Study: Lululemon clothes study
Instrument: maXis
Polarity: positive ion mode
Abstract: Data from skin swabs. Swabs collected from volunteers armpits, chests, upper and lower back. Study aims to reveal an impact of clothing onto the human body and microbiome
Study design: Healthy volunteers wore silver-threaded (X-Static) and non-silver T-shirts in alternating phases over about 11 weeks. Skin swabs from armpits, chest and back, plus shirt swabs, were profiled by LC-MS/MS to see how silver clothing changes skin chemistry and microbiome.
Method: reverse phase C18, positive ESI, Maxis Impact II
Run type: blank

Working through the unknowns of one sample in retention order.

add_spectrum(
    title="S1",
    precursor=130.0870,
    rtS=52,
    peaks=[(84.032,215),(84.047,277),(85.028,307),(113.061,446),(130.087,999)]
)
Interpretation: Best ion formula, uncertain: C6H12NO2+.
Peak formulas, by exact mass: 130.087 precursor | 113.061 C6H9O2+ | 85.028 C4H5O2+

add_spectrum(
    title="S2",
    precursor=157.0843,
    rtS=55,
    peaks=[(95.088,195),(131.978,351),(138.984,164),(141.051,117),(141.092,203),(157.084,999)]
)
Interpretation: Best ion formula, uncertain: C6H14NaO3+. This scan alone may not settle the call.

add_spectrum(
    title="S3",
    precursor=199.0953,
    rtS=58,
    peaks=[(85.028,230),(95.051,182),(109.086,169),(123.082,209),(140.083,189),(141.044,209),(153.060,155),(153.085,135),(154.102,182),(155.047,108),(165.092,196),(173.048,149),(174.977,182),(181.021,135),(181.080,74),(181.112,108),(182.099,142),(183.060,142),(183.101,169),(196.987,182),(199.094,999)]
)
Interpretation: Best ion formula, uncertain: C10H15O4+. This scan alone may not settle the call.

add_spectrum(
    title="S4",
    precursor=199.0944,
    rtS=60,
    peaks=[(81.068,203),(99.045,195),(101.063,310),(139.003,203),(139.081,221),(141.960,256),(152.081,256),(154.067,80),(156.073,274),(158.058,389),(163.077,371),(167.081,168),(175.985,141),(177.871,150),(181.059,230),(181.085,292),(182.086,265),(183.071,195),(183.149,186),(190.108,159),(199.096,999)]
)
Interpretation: Best ion formula, uncertain: C10H15O4+. This scan alone may not settle the call. Some main peaks are unassigned, so the spectrum may be mixed.

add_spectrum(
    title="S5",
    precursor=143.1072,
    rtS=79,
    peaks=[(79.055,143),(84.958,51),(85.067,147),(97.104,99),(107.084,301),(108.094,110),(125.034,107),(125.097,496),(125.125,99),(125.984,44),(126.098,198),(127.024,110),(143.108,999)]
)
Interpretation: Likely formula C8H14O2 ([M+H]+, ion C8H15O2+). Class: Lactones. This scan alone may not settle the call.
Candidates for C8H14O2 [M+H]+, with the chance of each: 0.25 CCCC1CCCC(=O)O1 | 0.06 gamma-Octanolactone, CCCCC1CCC(=O)O1 | 0.05 4,6-dimethyloxepan-2-one, CC1COC(=O)CC(C)C1 | 0.64 not listed
Peak formulas, by exact mass: 143.108 precursor | 125.097 C8H13O+ | 107.084 C8H11+ | 85.067 C5H9O+ | 79.055 C6H7+

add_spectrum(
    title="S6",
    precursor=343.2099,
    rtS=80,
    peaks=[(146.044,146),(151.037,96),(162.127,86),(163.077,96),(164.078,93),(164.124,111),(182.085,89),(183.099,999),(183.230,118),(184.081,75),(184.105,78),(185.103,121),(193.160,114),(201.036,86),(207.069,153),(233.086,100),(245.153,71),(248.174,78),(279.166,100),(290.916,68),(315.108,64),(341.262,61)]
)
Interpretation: The ion is C16H32NaO6+. This scan alone may not settle the call.
Peak formulas, by exact mass: 201.036 C6H10NaO6+ | 193.160 C13H21O+ | 183.099 C8H16NaO3+ | 163.077 C10H11O2+

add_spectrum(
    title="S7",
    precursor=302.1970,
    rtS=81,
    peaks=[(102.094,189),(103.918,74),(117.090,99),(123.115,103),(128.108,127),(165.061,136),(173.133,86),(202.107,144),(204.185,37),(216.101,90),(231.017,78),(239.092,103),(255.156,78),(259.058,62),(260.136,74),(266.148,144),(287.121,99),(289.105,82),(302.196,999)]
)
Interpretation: The ion is C15H28NO5+. This scan alone may not settle the call.

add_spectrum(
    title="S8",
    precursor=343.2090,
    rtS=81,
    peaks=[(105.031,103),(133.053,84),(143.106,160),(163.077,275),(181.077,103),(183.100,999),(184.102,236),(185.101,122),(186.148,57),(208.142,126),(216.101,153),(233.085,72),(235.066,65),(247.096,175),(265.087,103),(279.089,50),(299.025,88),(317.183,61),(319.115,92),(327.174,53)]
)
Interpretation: The ion is C16H32NaO6+. This scan alone may not settle the call.
Peak formulas, by exact mass: 163.077 C10H11O2+ | 143.106 C8H15O2+

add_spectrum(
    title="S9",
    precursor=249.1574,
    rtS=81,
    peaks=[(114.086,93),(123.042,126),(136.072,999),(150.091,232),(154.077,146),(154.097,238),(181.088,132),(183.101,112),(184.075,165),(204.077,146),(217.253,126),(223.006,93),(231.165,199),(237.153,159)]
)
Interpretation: The ion is C12H22N2NaO2+. This scan alone may not settle the call.
Peak formulas, by exact mass: 150.091 C9H12NO+ | 136.072 C6H11NNaO+

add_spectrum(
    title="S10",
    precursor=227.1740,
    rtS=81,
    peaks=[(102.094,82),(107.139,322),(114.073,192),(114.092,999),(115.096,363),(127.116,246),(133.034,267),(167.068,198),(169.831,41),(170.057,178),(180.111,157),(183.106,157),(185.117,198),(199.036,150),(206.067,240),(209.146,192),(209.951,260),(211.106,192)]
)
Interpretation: The ion is C12H23N2O2+. This scan alone may not settle the call. Some main peaks are unassigned, so the spectrum may be mixed.

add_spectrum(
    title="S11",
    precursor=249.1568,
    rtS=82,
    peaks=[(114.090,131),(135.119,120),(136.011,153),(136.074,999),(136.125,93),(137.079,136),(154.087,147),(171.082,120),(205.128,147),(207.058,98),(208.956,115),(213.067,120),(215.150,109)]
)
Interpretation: The ion is C12H22N2NaO2+. This scan alone may not settle the call.
Peak formulas, by exact mass: 154.087 C8H12NO2+ | 136.074 C6H11NNaO+ | 135.119 C10H15+ | 114.090 C6H12NO+

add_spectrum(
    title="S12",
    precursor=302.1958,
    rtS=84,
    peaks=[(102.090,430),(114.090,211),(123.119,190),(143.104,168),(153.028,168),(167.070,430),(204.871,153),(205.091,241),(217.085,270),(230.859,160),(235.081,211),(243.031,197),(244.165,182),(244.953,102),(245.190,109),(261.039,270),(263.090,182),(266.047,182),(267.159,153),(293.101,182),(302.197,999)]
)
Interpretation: The ion is C15H28NO5+. This scan alone may not settle the call. Some main peaks are unassigned, so the spectrum may be mixed.

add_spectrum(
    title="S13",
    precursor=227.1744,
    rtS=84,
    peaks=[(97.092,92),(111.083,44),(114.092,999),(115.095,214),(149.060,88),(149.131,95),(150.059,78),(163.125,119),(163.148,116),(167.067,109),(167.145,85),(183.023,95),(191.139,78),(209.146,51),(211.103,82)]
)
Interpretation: The ion is C12H23N2O2+. This scan alone may not settle the call.
Peak formulas, by exact mass: 167.145 C11H19O+ | 163.125 C10H15N2+ | 149.131 C11H17+ | 114.092 C6H12NO+

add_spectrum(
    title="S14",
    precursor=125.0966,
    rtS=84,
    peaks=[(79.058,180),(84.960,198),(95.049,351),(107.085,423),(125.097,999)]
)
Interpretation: Likely formula C8H12O ([M+H]+, ion C8H13O+).
Candidates for C8H12O [M+H]+, with the chance of each: 0.10 1-cyclohex-3-en-1-ylethanone, CC(=O)C1CC=CCC1 | 0.08 6-methylcyclohex-3-ene-1-carbaldehyde, CC1CC=CCC1C=O | 0.06 5-ethenylcyclohex-2-en-1-ol, C=CC1CC=CC(O)C1 | 0.03 2-oxatricyclo[4.2.1.03,7]nonane, C1CC2OC3CC1C2C3 | 0.73 not listed
Peak formulas, by exact mass: 125.097 precursor | 107.085 C8H11+ | 95.049 C6H7O+

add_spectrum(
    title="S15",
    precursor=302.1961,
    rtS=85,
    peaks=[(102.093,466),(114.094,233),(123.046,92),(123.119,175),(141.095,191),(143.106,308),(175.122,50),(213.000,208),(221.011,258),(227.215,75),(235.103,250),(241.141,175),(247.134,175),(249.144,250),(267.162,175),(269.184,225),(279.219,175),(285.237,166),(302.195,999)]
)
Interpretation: The ion is C15H28NO5+. This scan alone may not settle the call. Some main peaks are unassigned, so the spectrum may be mixed.
